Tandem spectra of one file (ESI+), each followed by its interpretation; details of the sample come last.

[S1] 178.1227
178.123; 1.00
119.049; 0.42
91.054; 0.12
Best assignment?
Ion formula C11H16NO+; adduct and structure open. Confidence 1.00. tR 227 s.
Peaks: 91.054 C7H7+ loss of C4H9NO; 119.049 C8H7O+ loss of C3H9N; 178.123 C11H16NO+ precursor

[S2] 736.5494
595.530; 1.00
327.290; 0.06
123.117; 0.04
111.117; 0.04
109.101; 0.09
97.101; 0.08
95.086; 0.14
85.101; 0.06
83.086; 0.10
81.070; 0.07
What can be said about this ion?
Mass differences fit C2H8NO4P to 595.530. Ranked ion formulas (unconfirmed): C39H79NO9P+ 0.76. The first would be C39H78NO9P as [M+H]+. Under C39H79NO9P+: fragments: 595.530 C37H71O5+, 327.290 C20H39O3+, 111.117 C8H15+, 109.101 C8H13+, 97.101 C7H13+, 95.086 C7H11+, 85.101 C6H13+, 83.086 C6H11+, 81.070 C6H9+. tR 227 s.

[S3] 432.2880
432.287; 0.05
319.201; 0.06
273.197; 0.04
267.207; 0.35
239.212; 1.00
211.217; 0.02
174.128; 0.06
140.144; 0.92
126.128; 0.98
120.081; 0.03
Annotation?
Likely formula C24H37N3O4 ([M+H]+, ion C24H38N3O4+). Class: Carboxylic acids and derivatives. Confidence 0.71. tR 246 s.
Chance of each structure for C24H37N3O4 [M+H]+: CC(C)CC1NC(C(C)C)N(C(C(=O)NC(Cc2ccccc2)C(=O)O)C(C)C)C1=O (in silico) (0.11); other (0.89)
Peaks: 126.128 C8H16N+; 140.144 C9H18N+; 174.128 C12H16N+; 239.212 C14H27N2O+; 267.207 C15H27N2O2+; 273.197 C17H25N2O+; 319.201 C18H27N2O3+; 432.287 C24H38N3O4+ precursor

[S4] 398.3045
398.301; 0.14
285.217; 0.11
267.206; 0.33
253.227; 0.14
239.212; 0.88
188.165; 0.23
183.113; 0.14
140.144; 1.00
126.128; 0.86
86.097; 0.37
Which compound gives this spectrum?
Fragments with one fitting formula: 140.144 C9H18N+, 126.128 C8H16N+, 86.097 C5H12N+. tR 241 s.

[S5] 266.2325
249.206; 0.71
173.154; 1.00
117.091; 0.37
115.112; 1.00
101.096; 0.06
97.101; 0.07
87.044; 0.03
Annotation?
Likely Tri(propylene glycol) butyl ether, CCCCOCC(C)OCC(C)OCC(C)O (C13H28O4, [M+NH4]+). Class: Organooxygen compounds. Confidence 0.71. tR 240 s.
Chance of each structure for C13H28O4 [M+NH4]+: Tri(propylene glycol) butyl ether, CCCCOCC(C)OCC(C)OCC(C)O (0.71); 3-[3-(3-butoxypropoxy)propoxy]propan-1-ol, CCCCOCCCOCCCOCCCO (0.08); other (0.21)
Peaks: 97.101 C7H13+; 101.096 C6H13O+; 115.112 C7H15O+ from *C(C)COCCCC; 117.091 C6H13O2+ from *CC(C)OCC(C)O; 173.154 C10H21O2+ from *C(C)COC(C)COCCCC; 249.206 C13H29O4+ loss of NH3

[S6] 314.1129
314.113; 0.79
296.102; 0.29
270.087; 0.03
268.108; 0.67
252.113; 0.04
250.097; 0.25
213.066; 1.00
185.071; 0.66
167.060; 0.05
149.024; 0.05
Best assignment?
[M+H]+ of C16H15N3O4; best candidate, uncertain: CC(O)C(NC(=O)c1cc2c(cn1)[nH]c1ccccc12)C(=O)O. Confidence 0.65. tR 222 s.
Chance of each structure for C16H15N3O4 [M+H]+: CC(O)C(NC(=O)c1cc2c(cn1)[nH]c1ccccc12)C(=O)O (0.65); other (0.35)
Peaks: 149.024 C8H5O3+; 167.060 C11H7N2+; 185.071 C11H9N2O+; 213.066 C12H9N2O2+; 250.097 C15H12N3O+ loss of CH2O2 + H2O; 252.113 C15H14N3O+ loss of CH2O3; 268.108 C15H14N3O2+ loss of CH2O2; 296.102 C16H14N3O3+ loss of H2O; 314.113 C16H16N3O4+ precursor

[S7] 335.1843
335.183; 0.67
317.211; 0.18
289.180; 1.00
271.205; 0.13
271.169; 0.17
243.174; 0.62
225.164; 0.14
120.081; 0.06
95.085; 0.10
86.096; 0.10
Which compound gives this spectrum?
Mass differences fit CH2O2 to 289.180, CH2O2 + H2O to 271.169. Ranked ion formulas (unconfirmed): C19H27O5+ 0.80. The first would be C19H26O5 as [M+H]+. Under C19H27O5+: assigned ions: 289.180 C18H25O3+, 271.169 C18H23O2+, 243.174 C17H23O+, 225.164 C17H21+, 95.085 C7H11+. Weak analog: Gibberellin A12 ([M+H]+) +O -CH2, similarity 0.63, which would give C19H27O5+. tR 234 s.

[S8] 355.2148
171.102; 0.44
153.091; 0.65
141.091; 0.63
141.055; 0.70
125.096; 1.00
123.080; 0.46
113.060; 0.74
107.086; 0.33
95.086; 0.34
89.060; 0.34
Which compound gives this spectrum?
Fragments with one fitting formula: 141.091 C8H13O2+, 141.055 C7H9O3+, 125.096 C8H13O+, 123.080 C8H11O+, 113.060 C6H9O2+, 107.086 C8H11+, 95.086 C7H11+, 89.060 C4H9O2+. Ranked ion formulas (unconfirmed): C16H35O6S+ 0.10. tR 237 s.

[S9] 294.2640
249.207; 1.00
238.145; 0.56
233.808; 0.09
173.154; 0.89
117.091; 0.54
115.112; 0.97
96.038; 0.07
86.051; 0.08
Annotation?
Likely formula C15H32O4 ([M+NH4]+, ion C15H36NO4+). Confidence 0.86. tR 237 s.
Chance of each structure for C15H32O4 [M+NH4]+: 1-[2-[2-(2-ethoxypropoxy)propoxy]propoxy]butane, CCCCOCC(C)OCC(C)OCC(C)OCC (0.11); other (0.89)
Peaks: 115.112 C7H15O+; 117.091 C6H13O2+; 249.207 C13H29O4+ loss of C2H7N

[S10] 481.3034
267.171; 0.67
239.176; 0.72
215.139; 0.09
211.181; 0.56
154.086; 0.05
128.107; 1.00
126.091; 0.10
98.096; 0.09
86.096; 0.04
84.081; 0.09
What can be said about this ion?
Fragments with one fitting formula: 128.107 C7H14NO+, 98.096 C6H12N+, 84.081 C5H10N+. tR 245 s.

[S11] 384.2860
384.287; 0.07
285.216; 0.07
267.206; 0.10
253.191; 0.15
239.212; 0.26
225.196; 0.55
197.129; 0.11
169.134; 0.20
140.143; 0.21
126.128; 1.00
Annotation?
Likely formula C20H37N3O4 ([M+H]+, ion C20H38N3O4+). Class: Carboxylic acids and derivatives. Confidence 0.76. tR 219 s.
Peaks: 126.128 C8H16N+; 140.143 C9H18N+; 169.134 C9H17N2O+; 197.129 C10H17N2O2+; 225.196 C13H25N2O+; 239.212 C14H27N2O+; 253.191 C14H25N2O2+; 267.206 C15H27N2O2+; 285.216 C15H29N2O3+ loss of C5H9NO; 384.287 C20H38N3O4+ precursor

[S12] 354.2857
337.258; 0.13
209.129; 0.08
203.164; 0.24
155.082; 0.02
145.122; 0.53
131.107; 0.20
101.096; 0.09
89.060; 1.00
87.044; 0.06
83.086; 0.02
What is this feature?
Likely formula C17H36O6 ([M+NH4]+, ion C17H40NO6+). A better scan would help confirm this. Confidence 0.74. tR 239 s.
Chance of each structure for C17H36O6 [M+NH4]+: CCOCC(C)OCC(C)OCC(C)OCC(C)OCC(C)O (0.35); CCOC(C)COC(C)COC(C)COC(C)COC(C)CO (0.05); other (0.60)
Peaks: 87.044 C4H7O2+; 89.060 C4H9O2+; 101.096 C6H13O+; 131.107 C7H15O2+; 145.122 C8H17O2+; 337.258 C17H37O6+ loss of NH3

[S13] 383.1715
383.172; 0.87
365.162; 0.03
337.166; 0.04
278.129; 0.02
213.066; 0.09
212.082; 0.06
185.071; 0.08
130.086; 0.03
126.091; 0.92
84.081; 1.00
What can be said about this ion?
Likely formula C20H22N4O4 ([M+H]+, ion C20H23N4O4+). A better scan would help confirm this. Confidence 0.90. tR 221 s.
Peaks: 84.081 C5H10N+; 126.091 C7H12NO+; 185.071 C11H9N2O+; 212.082 C12H10N3O+; 213.066 C12H9N2O2+; 383.172 C20H23N4O4+ precursor

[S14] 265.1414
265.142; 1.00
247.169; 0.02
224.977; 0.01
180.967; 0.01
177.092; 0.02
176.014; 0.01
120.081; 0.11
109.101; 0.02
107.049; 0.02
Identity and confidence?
Fragments with one fitting formula: 120.081 C8H10N+, 109.101 C8H13+. tR 235 s.

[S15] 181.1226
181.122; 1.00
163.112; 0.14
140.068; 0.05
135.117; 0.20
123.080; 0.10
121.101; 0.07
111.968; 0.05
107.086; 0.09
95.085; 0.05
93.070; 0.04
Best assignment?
Likely Dihydroactinidiolide, CC1(C)CCCC2(C)OC(=O)C=C12 or a close isomer (C11H16O2, [M+H]+). Class: Benzofurans. Confidence 0.76. tR 233 s.
Chance of each structure for C11H16O2 [M+H]+: Dihydroactinidiolide, CC1(C)CCCC2(C)OC(=O)C=C12 (0.29); other (0.71)
Peaks: 93.070 C7H9+ loss of C4H8O2; 95.085 C7H11+ loss of C4H6O2; 107.086 C8H11+ loss of C3H6O2; 121.101 C9H13+ loss of C2H4O2; 123.080 C8H11O+ loss of C3H6O; 135.117 C10H15+ loss of CH2O2; 163.112 C11H15O+ loss of H2O; 181.122 C11H17O2+ precursor

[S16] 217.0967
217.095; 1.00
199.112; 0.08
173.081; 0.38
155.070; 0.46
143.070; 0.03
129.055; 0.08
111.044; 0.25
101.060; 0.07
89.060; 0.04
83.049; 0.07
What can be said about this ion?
Fragments with one fitting formula: 155.070 C8H11O3+, 111.044 C6H7O2+, 101.060 C5H9O2+, 89.060 C4H9O2+, 83.049 C5H7O+. tR 248 s.

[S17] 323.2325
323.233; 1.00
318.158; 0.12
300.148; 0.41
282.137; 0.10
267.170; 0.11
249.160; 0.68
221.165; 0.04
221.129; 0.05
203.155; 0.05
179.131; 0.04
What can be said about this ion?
Best ion formula, uncertain: C18H31N2O3+. Confidence 0.64. tR 223 s.
Peaks: 203.155 C13H19N2+; 221.129 C12H17N2O2+; 221.165 C13H21N2O+; 249.160 C14H21N2O2+ loss of C4H10O; 267.170 C14H23N2O3+ loss of C4H8; 323.233 C18H31N2O3+ precursor

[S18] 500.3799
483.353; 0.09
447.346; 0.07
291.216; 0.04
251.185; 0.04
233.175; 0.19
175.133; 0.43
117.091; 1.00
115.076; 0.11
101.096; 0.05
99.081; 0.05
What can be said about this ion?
Likely PPG (8), CC(O)COC(C)COC(C)COC(C)COC(C)COC(C)COC(C)COC(C)CO (C24H50O9, [M+NH4]+). Class: Organooxygen compounds. Confidence 0.77. tR 233 s.
Chance of each structure for C24H50O9 [M+NH4]+: PPG (8), CC(O)COC(C)COC(C)COC(C)COC(C)COC(C)COC(C)COC(C)CO (0.77); OCCCOCCCOCCCOCCCOCCCOCCCOCCCOCCCO (0.05); CC(O)COC(C)COC(C)COC(C)COCC(C)OCC(C)OCC(C)OCC(C)O (0.04); other (0.14)
Peaks: 99.081 C6H11O+; 101.096 C6H13O+; 115.076 C6H11O2+; 117.091 C6H13O2+; 175.133 C9H19O3+; 233.175 C12H25O4+; 483.353 C24H51O9+ loss of NH3

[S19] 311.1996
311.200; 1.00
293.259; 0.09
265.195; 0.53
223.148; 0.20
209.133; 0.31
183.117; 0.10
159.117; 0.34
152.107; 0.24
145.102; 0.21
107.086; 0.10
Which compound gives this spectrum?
Mass differences fit CH2O2 to 265.195. Fragments with one fitting formula: 159.117 C12H15+, 145.102 C11H13+, 107.086 C8H11+. tR 231 s.

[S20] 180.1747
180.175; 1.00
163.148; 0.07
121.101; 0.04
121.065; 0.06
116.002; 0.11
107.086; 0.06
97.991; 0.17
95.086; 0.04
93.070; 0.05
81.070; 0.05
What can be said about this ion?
Likely formula C12H21N ([M+H]+, ion C12H22N+). A better scan would help confirm this. Confidence 0.73. tR 224 s.
Peaks: 81.070 C6H9+ loss of C6H13N; 93.070 C7H9+ loss of C5H13N; 95.086 C7H11+ loss of C5H11N; 107.086 C8H11+ loss of C4H11N; 121.101 C9H13+ loss of C3H9N; 163.148 C12H19+ loss of NH3; 180.175 C12H22N+ precursor

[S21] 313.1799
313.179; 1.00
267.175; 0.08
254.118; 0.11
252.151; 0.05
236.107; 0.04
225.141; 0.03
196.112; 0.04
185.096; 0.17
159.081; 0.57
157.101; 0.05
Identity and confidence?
Likely formula C20H24O3 ([M+H]+, ion C20H25O3+). Class: Prenol lipids. Confidence 0.80. tR 240 s.
Chance of each structure: C=C(C)c1ccc2c(c1)C(=O)CC1C(C)(C(=O)O)CCCC21C as [M+H]+ (in silico) (0.09); 15-Hydroxy-7-oxodehydroabietic acid, CC(C)(O)c1ccc2c(c1)C(=O)CC1C(C)(C(=O)O)CCCC21C as [M+H-H2O]+ (0.08); other (0.83)
Peaks: 157.101 C12H13+; 159.081 C11H11O+; 185.096 C13H13O+; 267.175 C19H23O+ loss of CH2O2; 313.179 C20H25O3+ precursor

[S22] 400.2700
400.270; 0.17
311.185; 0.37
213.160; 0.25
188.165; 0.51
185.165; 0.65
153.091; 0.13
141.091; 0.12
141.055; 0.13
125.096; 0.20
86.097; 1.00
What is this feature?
Best ion formula, uncertain: C21H38NO6+. Confidence 0.58. tR 236 s.
Peaks: 86.097 C5H12N+; 125.096 C8H13O+; 141.055 C7H9O3+; 141.091 C8H13O2+; 153.091 C9H13O2+; 188.165 C10H22NO2+; 311.185 C17H27O5+ loss of C4H11NO; 400.270 C21H38NO6+ precursor

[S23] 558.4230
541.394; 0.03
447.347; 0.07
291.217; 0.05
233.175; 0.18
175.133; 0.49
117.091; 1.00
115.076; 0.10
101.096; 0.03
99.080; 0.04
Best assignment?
[M+NH4]+ of C27H56O10; best candidate, uncertain: PPG (9), CC(O)COC(C)COC(C)COC(C)COC(C)COC(C)COC(C)COC(C)COC(C)CO. Class: Organooxygen compounds. Confidence 0.67. tR 250 s.
Chance of each structure for C27H56O10 [M+NH4]+: PPG (9), CC(O)COC(C)COC(C)COC(C)COC(C)COC(C)COC(C)COC(C)COC(C)CO (0.67); other (0.33)
Peaks: 99.080 C6H11O+; 115.076 C6H11O2+; 117.091 C6H13O2+; 175.133 C9H19O3+; 233.175 C12H25O4+; 291.217 C15H31O5+

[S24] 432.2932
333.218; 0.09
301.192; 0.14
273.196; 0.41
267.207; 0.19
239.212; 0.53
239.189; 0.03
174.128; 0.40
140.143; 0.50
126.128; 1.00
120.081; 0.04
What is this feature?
Fragments with one fitting formula: 174.128 C12H16N+, 140.143 C9H18N+, 126.128 C8H16N+. tR 245 s.

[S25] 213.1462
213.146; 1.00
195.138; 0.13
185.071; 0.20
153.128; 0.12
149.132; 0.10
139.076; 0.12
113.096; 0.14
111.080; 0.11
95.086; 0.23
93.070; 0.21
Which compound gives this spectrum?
Likely formula C10H22O3 ([M+Na]+, ion C10H22NaO3+). Another ion of the same compound would help confirm this. Confidence 0.89. tR 223 s.
Peaks: 93.070 C7H9+; 95.086 C7H11+; 111.080 C7H11O+; 113.096 C7H13O+; 153.128 C10H17O+ loss of H5NaO2; 213.146 C10H22NaO3+ precursor

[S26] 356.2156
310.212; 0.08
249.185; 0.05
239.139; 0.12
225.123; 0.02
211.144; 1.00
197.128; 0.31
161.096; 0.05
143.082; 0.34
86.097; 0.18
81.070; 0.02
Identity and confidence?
Best ion formula, uncertain: C17H30N3O5+. Confidence 0.76. tR 234 s.
Peaks: 86.097 C5H12N+; 143.082 C6H11N2O2+; 161.096 C11H13O+; 197.128 C10H17N2O2+; 211.144 C11H19N2O2+; 239.139 C12H19N2O3+; 249.185 C16H25O2+; 310.212 C16H28N3O3+ loss of CH2O2

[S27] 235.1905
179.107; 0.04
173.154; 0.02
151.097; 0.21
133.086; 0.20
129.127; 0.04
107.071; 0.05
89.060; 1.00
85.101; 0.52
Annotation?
[M+H]+ of C12H26O4; best candidate, uncertain: 2-[2-(2-hexoxyethoxy)ethoxy]ethanol, CCCCCCOCCOCCOCCO. Class: Organooxygen compounds. Confidence 0.55. tR 229 s.
Chance of each structure for C12H26O4 [M+H]+: 2-[2-(2-hexoxyethoxy)ethoxy]ethanol, CCCCCCOCCOCCOCCO (0.55); 2-[2-[2-(4-methylpentoxy)ethoxy]ethoxy]ethanol, CC(C)CCCOCCOCCOCCO (0.11); CCC(C)CCOCCOCCOCCO (in silico) (0.03); other (0.31)
Peaks: 85.101 C6H13+; 89.060 C4H9O2+; 107.071 C4H11O3+; 133.086 C6H13O3+; 151.097 C6H15O4+ loss of C6H12

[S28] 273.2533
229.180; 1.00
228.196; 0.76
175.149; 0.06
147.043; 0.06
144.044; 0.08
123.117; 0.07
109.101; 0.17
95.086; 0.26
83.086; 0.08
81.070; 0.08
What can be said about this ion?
Mass differences fit C2H7N to 228.196. Fragments with one fitting formula: 123.117 C9H15+, 83.086 C6H11+. tR 231 s.

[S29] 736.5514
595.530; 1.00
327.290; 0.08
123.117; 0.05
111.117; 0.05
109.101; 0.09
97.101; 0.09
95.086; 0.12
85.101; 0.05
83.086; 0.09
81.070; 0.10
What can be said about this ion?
Ranked ion formulas (unconfirmed): C46H74NO6+ 0.65; C39H79NO9P+ 0.22. The first would be C46H70O6 as [M+NH4]+. Under C46H74NO6+: fragment formulas: 327.290 C20H39O3+, 123.117 C9H15+, 111.117 C8H15+, 109.101 C8H13+, 97.101 C7H13+, 95.086 C7H11+, 85.101 C6H13+, 83.086 C6H11+, 81.070 C6H9+. tR 251 s.

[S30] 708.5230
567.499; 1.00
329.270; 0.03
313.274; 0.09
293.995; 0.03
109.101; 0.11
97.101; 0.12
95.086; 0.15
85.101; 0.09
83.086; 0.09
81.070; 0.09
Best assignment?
Fragments with one fitting formula: 109.101 C8H13+, 97.101 C7H13+, 95.086 C7H11+, 85.101 C6H13+, 83.086 C6H11+, 81.070 C6H9+. Ranked ion formulas (unconfirmed): C37H74NO11+ 0.24. tR 240 s.

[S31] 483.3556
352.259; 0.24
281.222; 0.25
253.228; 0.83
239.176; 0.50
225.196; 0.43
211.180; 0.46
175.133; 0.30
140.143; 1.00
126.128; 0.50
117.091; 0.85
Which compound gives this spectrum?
Fragments with one fitting formula: 140.143 C9H18N+, 126.128 C8H16N+, 117.091 C6H13O2+. Ranked ion formulas (unconfirmed): C23H52N2O6P+ 0.22. tR 231 s.

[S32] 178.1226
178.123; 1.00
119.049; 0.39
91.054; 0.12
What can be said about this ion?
Ion formula C11H16NO+; adduct and structure open. Confidence 1.00. tR 239 s.
Peaks: 91.054 C7H7+ loss of C4H9NO; 119.049 C8H7O+ loss of C3H9N; 178.123 C11H16NO+ precursor

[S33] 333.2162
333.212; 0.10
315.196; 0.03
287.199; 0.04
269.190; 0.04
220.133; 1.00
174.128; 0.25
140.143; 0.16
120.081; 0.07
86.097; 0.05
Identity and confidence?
Fragments with one fitting formula: 174.128 C12H16N+, 140.143 C9H18N+, 120.081 C8H10N+. Ranked ion formulas (unconfirmed): C19H29N2O3+ 0.47. tR 229 s.

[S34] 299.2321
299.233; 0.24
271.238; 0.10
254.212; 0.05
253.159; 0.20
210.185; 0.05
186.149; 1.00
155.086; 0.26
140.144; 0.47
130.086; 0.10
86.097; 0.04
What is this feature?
Ranked ion formulas (unconfirmed): C16H31N2O3+ 0.66. The first would be C16H30N2O3 as [M+H]+. Under C16H31N2O3+: peaks explained: 271.238 C15H31N2O2+, 254.212 C15H28NO2+, 210.185 C13H24NO+, 186.149 C10H20NO2+, 155.086 C12H11+, 140.144 C9H18N+, 130.086 C6H12NO2+, 86.097 C5H12N+. tR 232 s.

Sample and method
Sample origin: Amycolatopsis
Instrument: Q-Exactive
Study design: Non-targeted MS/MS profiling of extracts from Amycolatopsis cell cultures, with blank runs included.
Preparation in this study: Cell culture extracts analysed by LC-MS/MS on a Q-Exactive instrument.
Material: cell culture extract
Method: Q-Exactive LC-MS/MS
Dataset: Amycolatopsis Extracts
MassIVE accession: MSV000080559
